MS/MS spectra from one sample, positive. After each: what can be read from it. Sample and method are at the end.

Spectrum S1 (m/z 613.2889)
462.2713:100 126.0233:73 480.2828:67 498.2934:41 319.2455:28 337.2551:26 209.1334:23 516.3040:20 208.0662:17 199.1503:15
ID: No formula scored well. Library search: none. RT 440 s.

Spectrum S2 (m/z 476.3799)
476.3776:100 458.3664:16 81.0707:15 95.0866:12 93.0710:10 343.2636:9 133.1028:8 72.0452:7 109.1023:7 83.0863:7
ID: No formula scored well. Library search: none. RT 429 s.

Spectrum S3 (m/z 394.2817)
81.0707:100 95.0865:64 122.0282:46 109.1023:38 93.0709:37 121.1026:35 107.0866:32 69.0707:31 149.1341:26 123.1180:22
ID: Fragments with one fitting formula: 69.0707 C5H9+. No formula scored well. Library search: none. RT 444 s.

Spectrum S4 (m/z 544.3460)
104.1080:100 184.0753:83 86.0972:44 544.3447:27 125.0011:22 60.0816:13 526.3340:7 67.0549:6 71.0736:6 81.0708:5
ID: Fragments with one fitting formula: 67.0549 C5H7+, 60.0816 C3H10N+. No formula scored well. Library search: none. RT 443 s.

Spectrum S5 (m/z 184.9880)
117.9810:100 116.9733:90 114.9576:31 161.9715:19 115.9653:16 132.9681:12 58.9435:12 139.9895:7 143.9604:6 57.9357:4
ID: Reads as inorganic or metal-containing ion. Estimated probability 0.80. RT 428 s.

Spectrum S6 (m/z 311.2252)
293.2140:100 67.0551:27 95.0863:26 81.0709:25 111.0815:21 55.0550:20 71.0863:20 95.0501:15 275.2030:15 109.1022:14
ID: Mass differences fit H2O to 293.2140, 2 H2O to 275.2030. Fragments with one fitting formula: 95.0863 C7H11+, 71.0863 C5H11+. No formula scored well. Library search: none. RT 417 s.

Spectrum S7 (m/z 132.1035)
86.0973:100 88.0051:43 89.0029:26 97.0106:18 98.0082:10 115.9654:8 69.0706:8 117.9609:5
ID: Mass differences fit CH2O2 to 86.0973. Fragments with one fitting formula: 69.0706 C5H9+. No formula scored well. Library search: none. RT 425 s.

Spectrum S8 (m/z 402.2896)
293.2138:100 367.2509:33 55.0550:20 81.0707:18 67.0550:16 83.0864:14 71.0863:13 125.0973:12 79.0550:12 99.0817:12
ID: Mass differences fit H2O + NH3 to 367.2509. Fragments with one fitting formula: 79.0550 C6H7+, 71.0863 C5H11+, 67.0550 C5H7+, 55.0550 C4H7+. No formula scored well. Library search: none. RT 413 s.

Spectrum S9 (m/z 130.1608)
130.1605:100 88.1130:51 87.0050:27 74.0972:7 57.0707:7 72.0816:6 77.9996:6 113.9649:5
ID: Mass differences fit C3H6 to 88.1130, C4H8 to 74.0972. Fragments with one fitting formula: 74.0972 C4H12N+. No formula scored well. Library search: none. RT 428 s.

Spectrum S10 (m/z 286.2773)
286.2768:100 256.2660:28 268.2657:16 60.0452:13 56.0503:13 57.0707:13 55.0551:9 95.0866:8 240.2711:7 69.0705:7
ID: Mass differences fit H2O to 268.2657, CH2O to 256.2660, CH2O2 to 240.2711. Fragments with one fitting formula: 69.0705 C5H9+, 60.0452 C2H6NO+, 57.0707 C4H9+, 56.0503 C3H6N+. No formula scored well. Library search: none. RT 407 s.

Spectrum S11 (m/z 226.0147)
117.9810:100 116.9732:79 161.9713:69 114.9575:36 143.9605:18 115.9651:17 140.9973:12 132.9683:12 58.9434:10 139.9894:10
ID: Reads as inorganic or metal-containing ion. Estimated probability 0.80. RT 441 s.

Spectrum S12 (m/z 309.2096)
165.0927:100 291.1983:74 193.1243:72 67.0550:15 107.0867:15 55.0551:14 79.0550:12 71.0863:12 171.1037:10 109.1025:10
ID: Mass differences fit H2O to 291.1983. Fragments with one fitting formula: 71.0863 C5H11+. No formula scored well. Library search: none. RT 438 s.

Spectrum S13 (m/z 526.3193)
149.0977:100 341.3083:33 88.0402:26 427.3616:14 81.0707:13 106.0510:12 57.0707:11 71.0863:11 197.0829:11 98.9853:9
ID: Fragments with one fitting formula: 71.0863 C5H11+, 57.0707 C4H9+. No formula scored well. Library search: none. RT 431 s.

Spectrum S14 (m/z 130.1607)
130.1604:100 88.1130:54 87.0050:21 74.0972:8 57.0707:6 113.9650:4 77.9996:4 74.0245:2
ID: Mass differences fit C3H6 to 88.1130, C4H8 to 74.0972. Fragments with one fitting formula: 74.0972 C4H12N+. No formula scored well. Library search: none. RT 407 s.

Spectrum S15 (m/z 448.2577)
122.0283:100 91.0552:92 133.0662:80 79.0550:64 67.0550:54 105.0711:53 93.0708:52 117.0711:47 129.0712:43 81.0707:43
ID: Fragments with one fitting formula: 67.0550 C5H7+. No formula scored well. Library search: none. RT 410 s.

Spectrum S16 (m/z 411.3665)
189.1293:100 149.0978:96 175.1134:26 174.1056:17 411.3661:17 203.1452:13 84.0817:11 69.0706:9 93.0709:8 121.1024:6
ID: Fragments with one fitting formula: 69.0706 C5H9+. No formula scored well. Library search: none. RT 442 s.

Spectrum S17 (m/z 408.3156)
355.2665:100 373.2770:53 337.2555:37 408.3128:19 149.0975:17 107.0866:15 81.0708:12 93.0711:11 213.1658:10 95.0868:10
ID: Mass differences fit H2O + NH3 to 373.2770. No formula scored well. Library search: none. RT 422 s.

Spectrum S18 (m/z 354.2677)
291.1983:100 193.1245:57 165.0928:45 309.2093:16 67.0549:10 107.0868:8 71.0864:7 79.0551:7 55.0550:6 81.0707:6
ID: Mass differences fit C2H7N to 309.2093. Fragments with one fitting formula: 67.0549 C5H7+, 55.0550 C4H7+. No formula scored well. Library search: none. RT 438 s.

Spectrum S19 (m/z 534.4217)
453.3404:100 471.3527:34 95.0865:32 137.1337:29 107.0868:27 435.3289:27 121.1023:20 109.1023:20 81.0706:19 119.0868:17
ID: Fragments with one fitting formula: 81.0706 C6H9+. No formula scored well. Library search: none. RT 435 s.

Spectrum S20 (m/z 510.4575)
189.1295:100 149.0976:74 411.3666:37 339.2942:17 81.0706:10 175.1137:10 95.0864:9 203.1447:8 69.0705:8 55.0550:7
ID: Fragments with one fitting formula: 81.0706 C6H9+, 69.0705 C5H9+. No formula scored well. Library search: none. RT 441 s.

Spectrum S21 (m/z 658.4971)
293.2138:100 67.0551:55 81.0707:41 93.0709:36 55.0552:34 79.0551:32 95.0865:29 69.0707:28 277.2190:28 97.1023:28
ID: No formula scored well. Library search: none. RT 431 s.

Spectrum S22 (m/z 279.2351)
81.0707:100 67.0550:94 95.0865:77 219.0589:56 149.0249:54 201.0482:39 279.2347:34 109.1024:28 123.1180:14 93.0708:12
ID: Fragments with one fitting formula: 67.0550 C5H7+. No formula scored well. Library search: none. RT 443 s.

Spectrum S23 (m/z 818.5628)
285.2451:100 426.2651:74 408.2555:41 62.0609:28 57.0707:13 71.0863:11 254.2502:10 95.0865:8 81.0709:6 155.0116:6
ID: No formula scored well. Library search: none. RT 420 s.

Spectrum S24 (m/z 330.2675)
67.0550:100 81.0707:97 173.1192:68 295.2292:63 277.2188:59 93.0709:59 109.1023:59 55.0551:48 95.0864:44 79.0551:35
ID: Mass differences fit H2O + NH3 to 295.2292. Fragments with one fitting formula: 67.0550 C5H7+. No formula scored well. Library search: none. RT 418 s.

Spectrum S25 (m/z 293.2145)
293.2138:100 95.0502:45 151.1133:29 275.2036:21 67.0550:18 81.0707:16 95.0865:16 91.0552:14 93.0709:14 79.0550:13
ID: Mass differences fit H2O to 275.2036. Fragments with one fitting formula: 79.0550 C6H7+. No formula scored well. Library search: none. RT 432 s.

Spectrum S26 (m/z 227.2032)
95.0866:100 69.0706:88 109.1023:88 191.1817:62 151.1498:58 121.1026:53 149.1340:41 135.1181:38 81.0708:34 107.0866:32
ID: Mass differences fit 2 H2O to 191.1817. Fragments with one fitting formula: 69.0706 C5H9+. No formula scored well. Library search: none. RT 409 s.

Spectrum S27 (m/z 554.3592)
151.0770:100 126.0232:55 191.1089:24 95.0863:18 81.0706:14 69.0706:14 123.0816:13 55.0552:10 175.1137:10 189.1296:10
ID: Fragments with one fitting formula: 81.0706 C6H9+, 69.0706 C5H9+. No formula scored well. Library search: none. RT 416 s.

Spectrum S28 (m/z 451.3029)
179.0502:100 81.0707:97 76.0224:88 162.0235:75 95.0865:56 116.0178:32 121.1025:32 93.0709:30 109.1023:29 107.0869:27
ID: No formula scored well. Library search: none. RT 420 s.

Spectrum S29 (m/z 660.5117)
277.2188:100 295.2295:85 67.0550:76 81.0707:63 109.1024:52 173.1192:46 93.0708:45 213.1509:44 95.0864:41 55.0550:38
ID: Fragments with one fitting formula: 67.0550 C5H7+. No formula scored well. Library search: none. RT 422 s.

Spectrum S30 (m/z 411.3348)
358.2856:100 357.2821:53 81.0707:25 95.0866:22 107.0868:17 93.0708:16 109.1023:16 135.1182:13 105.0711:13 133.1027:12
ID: No formula scored well. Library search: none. RT 419 s.

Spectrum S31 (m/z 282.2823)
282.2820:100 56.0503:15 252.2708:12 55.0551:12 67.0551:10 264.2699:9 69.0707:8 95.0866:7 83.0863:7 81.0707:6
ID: Mass differences fit CH2O to 252.2708. No formula scored well. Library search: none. RT 406 s.

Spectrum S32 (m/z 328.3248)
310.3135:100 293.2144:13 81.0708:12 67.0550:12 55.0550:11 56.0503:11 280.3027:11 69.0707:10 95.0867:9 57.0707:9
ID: Mass differences fit H2O to 310.3135. Fragments with one fitting formula: 55.0550 C4H7+. No formula scored well. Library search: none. RT 432 s.

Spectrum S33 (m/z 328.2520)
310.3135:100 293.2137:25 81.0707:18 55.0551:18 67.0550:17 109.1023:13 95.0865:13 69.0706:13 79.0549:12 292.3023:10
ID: Mass differences fit H2O + NH3 to 293.2137. Fragments with one fitting formula: 79.0549 C6H7+, 69.0706 C5H9+, 67.0550 C5H7+. No formula scored well. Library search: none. RT 433 s.

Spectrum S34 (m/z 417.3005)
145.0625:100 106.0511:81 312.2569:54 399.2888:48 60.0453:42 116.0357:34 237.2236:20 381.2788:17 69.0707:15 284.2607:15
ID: Mass differences fit H2O to 399.2888, 2 H2O to 381.2788. No formula scored well. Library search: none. RT 445 s.

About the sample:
Organism: Mus musculus
MS platform: Q Exactive
Study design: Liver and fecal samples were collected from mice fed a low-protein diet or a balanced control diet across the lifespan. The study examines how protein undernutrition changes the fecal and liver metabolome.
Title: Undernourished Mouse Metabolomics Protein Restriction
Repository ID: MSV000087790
